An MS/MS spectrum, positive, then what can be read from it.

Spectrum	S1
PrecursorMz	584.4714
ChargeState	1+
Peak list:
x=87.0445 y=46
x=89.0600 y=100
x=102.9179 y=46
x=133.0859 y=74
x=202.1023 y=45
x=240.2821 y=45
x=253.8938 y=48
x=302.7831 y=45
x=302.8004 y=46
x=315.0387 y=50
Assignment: Best ion formula, uncertain: C30H66NO9+. A better scan would help confirm this. Observed at 16.6 min. Collision energy 30.

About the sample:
Mass spectrometer: Thermo Q Exactive HF-X Orbitrap
Study design: Hep3B liver cells expressing wild type or I148M mutant PNPLA3 were grown with or without oleic acid to study effects on the cellular lipidome. The design crosses genotype with oleic acid supplementation, with three biological replicates and technical injections each.
Run type: pooled QC
Method: data-dependent MS2, positive mode
Sample: material: Hep3B Cells; chromatography: Reversed phase; Thermo Accucore C30 (150 x 2.1mm,2.6um)
Data set: Hep3B PNPLA3 wild type and PNPLA3(I148M) lipidomics
Accession: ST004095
